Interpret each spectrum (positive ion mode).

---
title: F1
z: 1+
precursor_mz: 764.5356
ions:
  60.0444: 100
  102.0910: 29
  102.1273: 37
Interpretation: Small ions: 102.1273 C6H16N+, 102.0910 C5H12NO+, 60.0444 C2H6NO+. No formula scored well. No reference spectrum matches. Eluted at 22.3 min.

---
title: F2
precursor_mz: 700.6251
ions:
  55.0180: 19  # C3H3O+
  57.0700: 34  # C4H9+
  69.0698: 7  # C5H9+
  71.0854: 40  # C5H11+
  73.0282: 20  # C3H5O2+
  77.0052: 6  # C2H5OS+
  83.0852: 8  # C6H11+
  85.1009: 28  # C6H13+
  89.0052: 19  # C3H5OS+
  97.1009: 9  # C7H13+
  105.0002: 100  # C3H5O2S+
  106.0040: 5
  115.0209: 12  # C5H7OS+
  123.0107: 6  # C3H7O3S+
  143.0157: 41  # C6H7O2S+
Interpretation: Ion formula probably C42H86NO4S+. Eluted at 22.2 min.
Chance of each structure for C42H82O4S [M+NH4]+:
octadecyl 3-(3-octadecoxy-3-oxopropyl)sulfanylpropanoate, CCCCCCCCCCCCCCCCCCOC(=O)CCSCCC(=O)OCCCCCCCCCCCCCCCCCC 0.22
CC(C)CCCCCCCCCCCCCCCOC(=O)CCSCCC(=O)OCCCCCCCCCCCCCCCC(C)C 0.07
CCCCCCCCC(CCCCCCCC)COC(=O)CCSCCC(=O)OCC(CCCCCCCC)CCCCCCCC 0.05
CCCCCCCCCCC(CCCCCCCC)COC(=O)CCSCCC(=O)OCC(CCCCCC)CCCCCCCC 0.03
other 0.63

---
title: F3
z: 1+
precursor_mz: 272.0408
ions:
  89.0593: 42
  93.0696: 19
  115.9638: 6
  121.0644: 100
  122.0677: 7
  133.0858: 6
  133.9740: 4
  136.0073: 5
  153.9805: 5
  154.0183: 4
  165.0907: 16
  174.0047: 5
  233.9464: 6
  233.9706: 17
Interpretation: Small ions: 121.0644 C8H9O+, 89.0593 C4H9O2+. Commonly read as 89.0593 (polyethylene glycol unit), though other structures fit. No formula scored well. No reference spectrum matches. Eluted at 22.4 min.

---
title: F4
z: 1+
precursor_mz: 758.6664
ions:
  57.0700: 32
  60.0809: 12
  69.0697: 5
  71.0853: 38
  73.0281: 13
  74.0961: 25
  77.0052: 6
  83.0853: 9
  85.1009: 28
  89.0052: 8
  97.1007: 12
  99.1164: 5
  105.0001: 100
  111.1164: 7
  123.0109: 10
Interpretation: Small ions: 111.1164 C8H15+, 99.1164 C7H15+, 97.1007 C7H13+, 85.1009 C6H13+, 83.0853 C6H11+, 74.0961 C4H12N+, 73.0281 C3H5O2+, 71.0853 C5H11+, 69.0697 C5H9+, 60.0809 C3H10N+, 57.0700 C4H9+. Candidate ion formulas, none certain: C45H92NO5S+ (95% of fragment height). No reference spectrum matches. Eluted at 22.4 min.

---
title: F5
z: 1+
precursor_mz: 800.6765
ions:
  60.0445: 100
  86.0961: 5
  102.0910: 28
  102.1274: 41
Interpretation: Small ions: 102.1274 C6H16N+, 102.0910 C5H12NO+, 60.0445 C2H6NO+. No formula scored well. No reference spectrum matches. Eluted at 22.1 min.

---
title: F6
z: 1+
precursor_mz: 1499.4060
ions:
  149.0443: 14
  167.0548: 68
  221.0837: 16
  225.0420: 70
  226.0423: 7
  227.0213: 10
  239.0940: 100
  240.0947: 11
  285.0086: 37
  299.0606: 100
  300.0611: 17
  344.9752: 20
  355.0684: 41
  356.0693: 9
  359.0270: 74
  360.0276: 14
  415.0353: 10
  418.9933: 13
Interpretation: Likely siloxane background ion. Eluted at 22.4 min.

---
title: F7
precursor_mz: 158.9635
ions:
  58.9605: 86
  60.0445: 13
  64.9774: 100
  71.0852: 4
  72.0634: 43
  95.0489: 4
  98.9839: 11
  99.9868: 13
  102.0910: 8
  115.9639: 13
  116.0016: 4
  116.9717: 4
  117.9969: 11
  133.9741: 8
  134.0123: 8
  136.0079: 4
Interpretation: No formula scored well. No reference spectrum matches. Eluted at 22.4 min.

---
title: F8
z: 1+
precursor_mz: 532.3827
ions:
  57.0700: 41  # C4H9+ (piece *C(C)(C)C)
  60.0808: 8
  72.9916: 9  # C2HO3+
  87.0437: 12  # C4H7O2+
  89.0594: 100
  121.0645: 30  # C8H9O+
  133.0855: 71
  147.0800: 10  # C10H11O+
  165.0904: 35  # C10H13O2+
  177.1117: 12
  209.1169: 9  # C12H17O3+
  233.1893: 33  # C16H25O+ (piece *CCOc1ccc(C(C)(C)CC(C)(C)C)cc1)
  277.2155: 42  # C18H29O2+ (piece *CCOCCOc1ccc(C(C)(C)CC(C)(C)C)cc1)
  278.2190: 4
  532.3875: 11  # precursor
Interpretation: Likely CC(C)(C)CC(C)(C)c1ccc(OCCOCCOCCOCCOCCOCCOCCO)cc1 (C28H50O8, [M+NH4]+). Likely class: Benzene and substituted derivatives. Eluted at 22.4 min.
Chance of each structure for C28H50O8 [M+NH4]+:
CC(C)(C)CC(C)(C)c1ccc(OCCOCCOCCOCCOCCOCCOCCO)cc1 0.78
other 0.22

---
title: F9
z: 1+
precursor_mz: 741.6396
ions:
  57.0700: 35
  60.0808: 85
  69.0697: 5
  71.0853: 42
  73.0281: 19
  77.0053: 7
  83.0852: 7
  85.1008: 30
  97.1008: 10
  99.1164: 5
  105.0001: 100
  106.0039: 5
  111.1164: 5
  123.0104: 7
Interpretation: Small ions: 111.1164 C8H15+, 99.1164 C7H15+, 97.1008 C7H13+, 85.1008 C6H13+, 83.0852 C6H11+, 73.0281 C3H5O2+, 71.0853 C5H11+, 69.0697 C5H9+, 60.0808 C3H10N+, 57.0700 C4H9+. No formula scored well. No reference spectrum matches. Eluted at 22.2 min.

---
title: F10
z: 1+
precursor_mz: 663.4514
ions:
  55.0288: 5
  57.0700: 9  # C4H9+ (piece *C(C)(C)C)
  87.0437: 5
  89.0594: 15
  133.0853: 8
  233.1893: 5  # C16H25O+
  277.2150: 5
  383.1389: 4  # C22H24O4P+
  439.2016: 34  # C26H32O4P+
  440.2045: 4
  495.2640: 100  # C30H40O4P+ loss of C12H24
  496.2675: 13
  551.3267: 21  # C34H48O4P+ loss of C8H16
Interpretation: Likely Tris(2,4-di-tert-butylphenyl)phosphate, CC(C)(C)c1ccc(OP(=O)(Oc2ccc(C(C)(C)C)cc2C(C)(C)C)Oc2ccc(C(C)(C)C)cc2C(C)(C)C)c(C(C)(C)C)c1 (C42H63O4P, [M+H]+). Likely class: Organic phosphoric acids and derivatives. Eluted at 22.3 min.
Chance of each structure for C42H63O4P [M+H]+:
Tris(2,4-di-tert-butylphenyl)phosphate, CC(C)(C)c1ccc(OP(=O)(Oc2ccc(C(C)(C)C)cc2C(C)(C)C)Oc2ccc(C(C)(C)C)cc2C(C)(C)C)c(C(C)(C)C)c1 0.80
other 0.20

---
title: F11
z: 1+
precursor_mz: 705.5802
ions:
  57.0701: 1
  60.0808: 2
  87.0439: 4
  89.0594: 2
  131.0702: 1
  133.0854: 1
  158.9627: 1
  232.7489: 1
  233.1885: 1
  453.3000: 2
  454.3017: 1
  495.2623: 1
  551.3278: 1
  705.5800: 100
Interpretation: Small ions: 133.0854 C6H13O3+, 131.0702 C6H11O3+, 89.0594 C4H9O2+, 87.0439 C4H7O2+, 60.0808 C3H10N+, 57.0701 C4H9+. Commonly read as 133.0854 (polyethylene glycol unit), 89.0594 (polyethylene glycol unit), though other structures fit. No formula scored well. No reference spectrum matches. Eluted at 22.2 min.

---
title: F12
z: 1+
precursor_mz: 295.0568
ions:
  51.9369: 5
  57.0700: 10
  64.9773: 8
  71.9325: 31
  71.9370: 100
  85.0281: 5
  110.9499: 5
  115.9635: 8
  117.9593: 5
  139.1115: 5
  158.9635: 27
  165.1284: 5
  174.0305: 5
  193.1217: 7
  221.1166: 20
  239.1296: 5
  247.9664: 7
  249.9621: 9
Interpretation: Likely inorganic or metal-containing ion. Eluted at 22.1 min.

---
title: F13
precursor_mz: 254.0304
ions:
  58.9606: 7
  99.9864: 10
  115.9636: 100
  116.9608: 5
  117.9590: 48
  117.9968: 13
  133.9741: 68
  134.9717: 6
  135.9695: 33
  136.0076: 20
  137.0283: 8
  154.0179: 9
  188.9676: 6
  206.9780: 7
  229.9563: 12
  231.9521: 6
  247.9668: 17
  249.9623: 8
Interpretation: Likely inorganic or metal-containing ion. Eluted at 22.3 min.

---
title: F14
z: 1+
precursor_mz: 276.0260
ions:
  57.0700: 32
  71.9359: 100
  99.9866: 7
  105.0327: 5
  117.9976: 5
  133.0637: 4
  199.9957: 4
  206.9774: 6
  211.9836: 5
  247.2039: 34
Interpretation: Small ions: 105.0327 C7H5O+, 57.0700 C4H9+. No formula scored well. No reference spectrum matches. Eluted at 22.3 min.

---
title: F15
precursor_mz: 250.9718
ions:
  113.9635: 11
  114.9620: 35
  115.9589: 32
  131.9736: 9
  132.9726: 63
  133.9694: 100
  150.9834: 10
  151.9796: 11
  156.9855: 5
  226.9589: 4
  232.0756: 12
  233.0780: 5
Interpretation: Likely inorganic or metal-containing ion. Eluted at 22.2 min.

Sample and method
Source: Staphylococcus aureus
Acquired on: Q Exactive Plus
Material: purified lipoprotein Lpl1 tryptic digest
Extract: trypsin digest in MeOH/H2O 1:1
Strain: SA113
Title: Staphylococcus aureus lipopeptides
Accession: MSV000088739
